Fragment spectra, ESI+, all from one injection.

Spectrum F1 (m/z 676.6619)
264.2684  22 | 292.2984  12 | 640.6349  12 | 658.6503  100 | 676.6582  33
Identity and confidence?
A weak lead: Cer 44:2;O2, C44H85NO3, [M+H]+. Eluted at 8.9 min.
Peak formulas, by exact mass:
264.2684 = C18H34N+
292.2984 = C20H38N+
658.6503 = C44H84NO2+ (H2O lost)
676.6582 = C44H86NO3+ (precursor)

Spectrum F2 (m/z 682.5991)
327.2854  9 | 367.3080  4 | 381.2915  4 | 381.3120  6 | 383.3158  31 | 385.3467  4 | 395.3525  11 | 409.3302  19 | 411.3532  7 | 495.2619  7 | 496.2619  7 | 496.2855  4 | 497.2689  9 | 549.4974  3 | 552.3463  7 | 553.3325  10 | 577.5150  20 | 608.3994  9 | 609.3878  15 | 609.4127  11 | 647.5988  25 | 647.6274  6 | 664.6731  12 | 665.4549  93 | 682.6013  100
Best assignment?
The ion is C41H80NO6+. This scan alone may not settle the call. Eluted at 8.9 min.

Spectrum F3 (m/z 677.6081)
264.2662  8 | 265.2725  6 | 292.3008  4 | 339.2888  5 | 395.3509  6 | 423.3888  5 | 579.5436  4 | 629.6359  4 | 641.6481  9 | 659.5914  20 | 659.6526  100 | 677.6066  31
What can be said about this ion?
Best ion formula, uncertain: C43H81O5+. Some main peaks are unassigned, so the spectrum may be mixed. Eluted at 9.0 min.

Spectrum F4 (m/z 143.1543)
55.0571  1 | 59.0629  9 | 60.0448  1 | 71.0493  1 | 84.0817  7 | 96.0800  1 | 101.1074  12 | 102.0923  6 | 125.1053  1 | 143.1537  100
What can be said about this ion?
C8H19N2+; most likely C8H18N2 as [M+H]+. No structure assigned. Eluted at 9.0 min.
Peak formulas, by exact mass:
84.0817 = C5H10N+ (C3H9N lost)
101.1074 = C5H13N2+ (C3H6 lost)
143.1537 = C8H19N2+ (precursor)
Chance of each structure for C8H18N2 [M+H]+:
N,N'-di(propan-2-yl)ethene-1,2-diamine, CC(C)NC=CNC(C)C, p=0.06
N,N'-di(propan-2-yl)ethanimidamide, CC(=NC(C)C)NC(C)C, p=0.06
other, p=0.88

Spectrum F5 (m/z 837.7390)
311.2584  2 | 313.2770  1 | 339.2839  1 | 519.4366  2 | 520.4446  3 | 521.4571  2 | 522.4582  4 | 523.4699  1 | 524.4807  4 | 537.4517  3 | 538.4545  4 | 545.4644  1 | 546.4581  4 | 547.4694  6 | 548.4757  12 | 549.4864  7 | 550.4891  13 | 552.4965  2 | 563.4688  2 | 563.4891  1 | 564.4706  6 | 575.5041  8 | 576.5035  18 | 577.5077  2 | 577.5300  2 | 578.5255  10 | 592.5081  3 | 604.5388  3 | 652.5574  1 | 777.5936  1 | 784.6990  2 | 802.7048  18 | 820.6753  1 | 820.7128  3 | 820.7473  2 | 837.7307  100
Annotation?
Precursor loses NH3 to 820.7128, H2O + NH3 to 802.7048. Eluted at 9.0 min.

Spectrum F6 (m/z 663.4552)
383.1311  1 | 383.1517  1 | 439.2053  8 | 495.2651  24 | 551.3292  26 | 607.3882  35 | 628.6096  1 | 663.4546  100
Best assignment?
[M+H]+ of C42H63O4P; probably Tris(2,4-di-tert-butylphenyl)phosphate, CC(C)(C)c1ccc(OP(=O)(Oc2ccc(C(C)(C)C)cc2C(C)(C)C)Oc2ccc(C(C)(C)C)cc2C(C)(C)C)c(C(C)(C)C)c1 or a near isomer. Eluted at 9.0 min.
Peak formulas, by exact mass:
439.2053 = C26H32O4P+
495.2651 = C30H40O4P+
551.3292 = C34H48O4P+
607.3882 = C38H56O4P+ (C4H8 lost)
663.4546 = C42H64O4P+ (precursor)
Chance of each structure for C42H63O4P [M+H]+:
Tris(2,4-di-tert-butylphenyl)phosphate, CC(C)(C)c1ccc(OP(=O)(Oc2ccc(C(C)(C)C)cc2C(C)(C)C)Oc2ccc(C(C)(C)C)cc2C(C)(C)C)c(C(C)(C)C)c1, p=0.39
tris(3,5-ditert-butylphenyl) phosphate, CC(C)(C)c1cc(OP(=O)(Oc2cc(C(C)(C)C)cc(C(C)(C)C)c2)Oc2cc(C(C)(C)C)cc(C(C)(C)C)c2)cc(C(C)(C)C)c1, p=0.04
other, p=0.57

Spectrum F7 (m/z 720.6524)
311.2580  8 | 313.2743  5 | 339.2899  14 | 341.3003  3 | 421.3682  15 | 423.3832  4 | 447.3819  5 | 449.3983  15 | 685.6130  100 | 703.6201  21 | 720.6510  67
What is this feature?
Best ion formula, uncertain: C45H86NO5+. Eluted at 9.0 min.
Peak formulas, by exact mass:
311.2580 = C19H35O3+
313.2743 = C19H37O3+
339.2899 = C21H39O3+
421.3682 = C27H49O3+
423.3832 = C27H51O3+
447.3819 = C29H51O3+
449.3983 = C29H53O3+
685.6130 = C45H81O4+ (H2O + NH3 lost)
703.6201 = C45H83O5+ (NH3 lost)
720.6510 = C45H86NO5+ (precursor)

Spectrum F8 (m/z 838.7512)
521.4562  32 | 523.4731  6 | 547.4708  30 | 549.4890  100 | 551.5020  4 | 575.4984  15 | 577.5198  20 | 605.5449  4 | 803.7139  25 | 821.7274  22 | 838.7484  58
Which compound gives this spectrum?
C51H100NO7+; most likely C51H96O7 as [M+NH4]+. No structure assigned. Eluted at 9.1 min.
Peak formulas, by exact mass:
521.4562 = C33H61O4+
523.4731 = C33H63O4+
549.4890 = C35H65O4+
551.5020 = C35H67O4+
577.5198 = C37H69O4+
803.7139 = C51H95O6+ (H2O + NH3 lost)
821.7274 = C51H97O7+ (NH3 lost)
838.7484 = C51H100NO7+ (precursor)

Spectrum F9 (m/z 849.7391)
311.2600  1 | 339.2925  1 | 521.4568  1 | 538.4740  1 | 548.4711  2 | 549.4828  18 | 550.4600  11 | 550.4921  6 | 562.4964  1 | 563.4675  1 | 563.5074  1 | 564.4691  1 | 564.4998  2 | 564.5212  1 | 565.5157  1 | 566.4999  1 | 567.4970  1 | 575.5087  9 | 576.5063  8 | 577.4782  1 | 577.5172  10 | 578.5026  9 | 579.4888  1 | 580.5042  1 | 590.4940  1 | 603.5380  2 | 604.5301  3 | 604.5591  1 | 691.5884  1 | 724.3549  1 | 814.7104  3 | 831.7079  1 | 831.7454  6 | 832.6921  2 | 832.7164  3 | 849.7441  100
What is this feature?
Best ion formula, uncertain: C52H98NO7+. What was isolated is the M+1 isotope of that ion. Eluted at 9.2 min.

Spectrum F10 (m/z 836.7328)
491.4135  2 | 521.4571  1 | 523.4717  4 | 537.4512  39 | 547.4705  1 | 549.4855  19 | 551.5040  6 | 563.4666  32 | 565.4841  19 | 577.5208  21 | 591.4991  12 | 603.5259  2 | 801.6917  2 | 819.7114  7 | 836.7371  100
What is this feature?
C51H98NO7+; most likely C51H94O7 as [M+NH4]+. No structure assigned. Eluted at 9.2 min.
Peak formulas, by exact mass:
523.4717 = C33H63O4+
537.4512 = C33H61O5+
549.4855 = C35H65O4+
551.5040 = C35H67O4+
563.4666 = C35H63O5+
565.4841 = C35H65O5+
577.5208 = C37H69O4+
591.4991 = C37H67O5+
819.7114 = C51H95O7+ (NH3 lost)
836.7371 = C51H98NO7+ (precursor)

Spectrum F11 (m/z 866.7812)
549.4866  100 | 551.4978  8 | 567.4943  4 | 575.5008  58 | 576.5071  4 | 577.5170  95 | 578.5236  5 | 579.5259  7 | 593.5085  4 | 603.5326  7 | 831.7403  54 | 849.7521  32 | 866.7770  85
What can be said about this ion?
C53H104NO7+; most likely C53H100O7 as [M+NH4]+. No structure assigned. Eluted at 9.3 min.
Peak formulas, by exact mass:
549.4866 = C35H65O4+
577.5170 = C37H69O4+
831.7403 = C53H99O6+ (H2O + NH3 lost)
849.7521 = C53H101O7+ (NH3 lost)
866.7770 = C53H104NO7+ (precursor)

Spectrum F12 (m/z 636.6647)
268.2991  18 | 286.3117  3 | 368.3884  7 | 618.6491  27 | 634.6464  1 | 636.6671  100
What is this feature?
The ion is C42H86NO2+. Eluted at 9.3 min.
Peak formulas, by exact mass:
268.2991 = C18H38N+
286.3117 = C18H40NO+
368.3884 = C24H50NO+
636.6671 = C42H86NO2+ (precursor)

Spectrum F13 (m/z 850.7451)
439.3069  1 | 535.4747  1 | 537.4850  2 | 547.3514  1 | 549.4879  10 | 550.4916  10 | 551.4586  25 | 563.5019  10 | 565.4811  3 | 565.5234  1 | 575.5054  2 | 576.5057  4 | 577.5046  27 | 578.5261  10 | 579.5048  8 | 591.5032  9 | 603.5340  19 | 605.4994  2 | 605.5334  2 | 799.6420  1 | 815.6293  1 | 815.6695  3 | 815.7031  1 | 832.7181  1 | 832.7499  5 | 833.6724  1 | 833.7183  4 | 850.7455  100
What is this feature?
C52H100NO7+; most likely C52H96O7 as [M+NH4]+. No structure assigned. Class: Glycerolipids. Eluted at 9.3 min.
Peak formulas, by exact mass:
535.4747 = C34H63O4+
537.4850 = C34H65O4+
549.4879 = C35H65O4+
563.5019 = C36H67O4+
565.4811 = C35H65O5+
575.5054 = C37H67O4+
577.5046 = C33H69O7+
603.5340 = C39H71O4+
605.5334 = C35H73O7+
833.7183 = C52H97O7+ (NH3 lost)
850.7455 = C52H100NO7+ (precursor)

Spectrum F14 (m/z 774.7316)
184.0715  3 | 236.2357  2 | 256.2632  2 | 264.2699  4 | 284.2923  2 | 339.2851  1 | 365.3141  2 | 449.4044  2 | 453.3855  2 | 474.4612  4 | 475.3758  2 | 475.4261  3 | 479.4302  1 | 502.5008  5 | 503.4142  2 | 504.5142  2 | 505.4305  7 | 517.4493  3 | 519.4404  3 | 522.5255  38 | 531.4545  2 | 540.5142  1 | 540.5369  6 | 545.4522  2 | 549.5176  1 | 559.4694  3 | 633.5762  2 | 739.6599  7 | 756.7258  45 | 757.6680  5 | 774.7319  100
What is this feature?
C50H96NO4+; most likely C50H95NO4 as [M+H]+. No structure assigned. This scan alone may not settle the call. Eluted at 9.4 min.
Peak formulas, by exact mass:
256.2632 = C16H34NO+
264.2699 = C18H34N+
502.5008 = C34H64NO+
504.5142 = C34H66NO+
519.4404 = C33H59O4+
522.5255 = C34H68NO2+
540.5369 = C34H70NO3+
756.7258 = C50H94NO3+ (H2O lost)
774.7319 = C50H96NO4+ (precursor)

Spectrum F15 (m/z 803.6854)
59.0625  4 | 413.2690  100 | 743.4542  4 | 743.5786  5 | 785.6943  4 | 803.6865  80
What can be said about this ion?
Best ion formula, uncertain: C49H91N2O6+. Another ion of the same compound would help confirm this. Eluted at 9.4 min.
Peak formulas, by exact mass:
413.2690 = C26H37O4+
803.6865 = C49H91N2O6+ (precursor)

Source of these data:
Source: Homo sapiens
Sample: dose: 200 µM oleate for 24 h; strain: HuH-7_Lok; genotype: PPP1R3B knockdown (shRNA); medium: delipidated serum DMEM; material: HuH-7_Lok liver cell line cells; treatment: BSA-oleate
Project: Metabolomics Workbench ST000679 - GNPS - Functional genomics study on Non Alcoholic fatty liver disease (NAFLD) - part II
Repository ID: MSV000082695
